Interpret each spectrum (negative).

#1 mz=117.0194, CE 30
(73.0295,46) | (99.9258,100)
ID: Ion formula C4H5O4-; adduct and structure open. The spectrum may be mixed. It comes off at 289 s.

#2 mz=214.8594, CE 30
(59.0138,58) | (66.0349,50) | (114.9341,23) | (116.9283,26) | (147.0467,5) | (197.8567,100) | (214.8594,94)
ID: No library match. Formula: undetermined. It comes off at 289 s.

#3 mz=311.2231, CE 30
(125.0979,3) "C8H13O-" | (171.1016,3) | (185.1185,7) "C10H17O3-" | (199.1342,3) "C11H19O3-" | (199.8503,3) | (239.1661,3) "C14H23O3- loss of C4H8O" | (253.1814,1) "C15H25O3- loss of C3H6O" | (275.2026,2) "C18H27O2- loss of 2 H2O" | (293.2123,27) "C18H29O3- loss of H2O" | (311.2232,100) "precursor"
ID: C18H31O4-; most likely C18H32O4 as [M-H]-. No structure assigned. Likely class: Fatty Acyls. Estimated probability 0.89. It comes off at 288 s.

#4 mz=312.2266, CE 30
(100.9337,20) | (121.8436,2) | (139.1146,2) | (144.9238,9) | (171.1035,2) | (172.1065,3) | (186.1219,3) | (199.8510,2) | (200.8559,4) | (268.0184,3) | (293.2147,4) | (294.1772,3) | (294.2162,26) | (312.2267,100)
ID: Tentative composition C18H31O4-. The selected precursor is its M+1 isotope peak. The spectrum may be mixed. It comes off at 290 s.

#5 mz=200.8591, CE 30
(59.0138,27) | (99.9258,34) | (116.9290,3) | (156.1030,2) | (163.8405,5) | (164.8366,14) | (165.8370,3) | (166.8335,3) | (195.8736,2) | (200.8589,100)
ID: Likely inorganic or metal-containing ion. Estimated probability 0.80. It comes off at 289 s.

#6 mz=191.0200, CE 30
(61.9883,5) | (85.0296,25) "C4H5O2-" | (86.9391,6) | (87.0088,38) "C3H3O3-" | (100.9542,8) | (102.9488,70) | (111.0089,100) "C5H3O3- loss of CH4O4" | (129.0198,7) "C5H5O4- loss of CH2O3" | (145.8646,7) | (146.9386,19) | (146.9600,11) | (191.0193,19) "precursor"
ID: Tentatively Citric acid, O=C(O)CC(O)(CC(=O)O)C(=O)O (C6H8O7, [M-H]-). Likely class: Carboxylic acids and derivatives. Estimated probability 0.56. It comes off at 290 s.
Structure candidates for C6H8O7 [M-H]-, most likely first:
  Citric acid, O=C(O)CC(O)(CC(=O)O)C(=O)O, p=0.56
  something else, p=0.44

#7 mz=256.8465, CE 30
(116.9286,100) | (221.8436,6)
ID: Likely inorganic or metal-containing ion. Estimated probability 0.80. It comes off at 289 s.

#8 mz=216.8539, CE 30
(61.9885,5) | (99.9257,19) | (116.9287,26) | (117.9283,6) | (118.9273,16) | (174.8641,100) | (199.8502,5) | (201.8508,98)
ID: Likely inorganic or metal-containing ion. Estimated probability 0.80. It comes off at 289 s.

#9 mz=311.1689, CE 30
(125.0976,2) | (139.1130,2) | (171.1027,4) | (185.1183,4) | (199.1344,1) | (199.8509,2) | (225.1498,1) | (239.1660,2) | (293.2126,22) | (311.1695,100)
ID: Tentative composition C17H27O3S-. This spectrum alone may not be enough to confirm it. The spectrum may be mixed. It comes off at 290 s.

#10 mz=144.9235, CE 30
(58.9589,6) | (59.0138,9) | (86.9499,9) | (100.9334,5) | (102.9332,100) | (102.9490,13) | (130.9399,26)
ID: Likely inorganic or metal-containing ion. Estimated probability 0.80. It comes off at 289 s.

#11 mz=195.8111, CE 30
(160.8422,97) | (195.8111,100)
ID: Likely inorganic or metal-containing ion. This scan alone may not settle the call. Estimated probability 0.73. It comes off at 289 s.

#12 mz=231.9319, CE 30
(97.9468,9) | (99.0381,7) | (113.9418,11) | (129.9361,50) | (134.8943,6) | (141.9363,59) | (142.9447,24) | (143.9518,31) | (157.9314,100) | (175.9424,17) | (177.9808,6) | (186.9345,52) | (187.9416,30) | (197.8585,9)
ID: Likely inorganic or metal-containing ion. Estimated probability 0.80. It comes off at 291 s.

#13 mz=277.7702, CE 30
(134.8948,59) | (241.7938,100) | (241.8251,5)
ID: Likely inorganic or metal-containing ion. Estimated probability 0.80. It comes off at 291 s.

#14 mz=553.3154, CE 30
(87.0452,20) "C4H7O2-" | (255.2331,100) "C16H31O2-"
ID: Tentative composition C26H50O10P-. It comes off at 289 s.

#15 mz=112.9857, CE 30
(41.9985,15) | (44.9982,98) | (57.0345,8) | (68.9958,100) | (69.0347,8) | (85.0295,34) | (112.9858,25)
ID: Tentatively Trifluoroacetic acid, O=C(O)C(F)(F)F (C2HF3O2, [M-H]-). It comes off at 290 s.

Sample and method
Organism or sample type: Lacticaseibacillus casei
Mass spectrometer: Thermo Orbitrap Exploris 120
Study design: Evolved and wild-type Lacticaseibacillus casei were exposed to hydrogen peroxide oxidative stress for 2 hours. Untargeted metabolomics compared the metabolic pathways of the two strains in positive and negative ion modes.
Dose: 1.5 mM
Medium: MRS
Treatment: hydrogen peroxide oxidative stress
Method: negative ion mode, reversed phase
Time: 2 hours
Genotype: wild type
Material: bacterial cells
Dataset: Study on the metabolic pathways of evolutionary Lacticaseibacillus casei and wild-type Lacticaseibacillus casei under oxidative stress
